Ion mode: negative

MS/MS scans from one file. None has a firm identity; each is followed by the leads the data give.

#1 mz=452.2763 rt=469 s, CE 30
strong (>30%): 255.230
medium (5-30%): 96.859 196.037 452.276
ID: Likely the lipid LPE 16:0 (C21H44NO7P, [M-H]-). (p = 0.77).
Assigned peaks: m/z 196.037 C5H11NO5P- | m/z 255.230 C16H31O2- (C5H12NO5P lost) | m/z 452.276 C21H43NO7P- (precursor)

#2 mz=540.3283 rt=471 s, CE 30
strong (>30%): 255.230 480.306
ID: Likely the lipid LPC 16:0 (C24H50NO7P, [M+HCOO]-). (p = 0.80).
Assigned peaks: m/z 255.230 C16H31O2- | m/z 480.306 C23H47NO7P- (C2H4O2 lost)

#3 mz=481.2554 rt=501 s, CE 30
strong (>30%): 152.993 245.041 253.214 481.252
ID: A weak lead: LPG 16:1, C22H43O9P, [M-H]-. (p = 0.52).
Assigned peaks: m/z 152.993 C3H6O5P- | m/z 245.041 C6H14O8P- | m/z 253.214 C16H29O2- | m/z 481.252 C22H42O9P- (precursor)

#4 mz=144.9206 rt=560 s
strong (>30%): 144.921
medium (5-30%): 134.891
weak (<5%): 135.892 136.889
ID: Likely inorganic or metal-containing ion. (p = 0.80)

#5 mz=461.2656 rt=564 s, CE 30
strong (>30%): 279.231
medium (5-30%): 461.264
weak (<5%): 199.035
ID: Ion C23H42O7P-, likely [M-H]- of C23H43O7P; structure open. (p = 0.99).
Assigned peaks: m/z 279.231 C18H31O2- (C5H11O5P lost) | m/z 461.264 C23H42O7P- (precursor)
Possible structures for C23H43O7P [M-H]- (probability): 0.50 CCCCCC=CCC=CCCCCCCCC(=O)OCC(O)COP(=O)(O)OCC | 0.04 CCCCCC=CCC=CCCCCCCCC(=O)OC(CO)COP(=O)(O)OCC (in silico) | 0.46 none of these
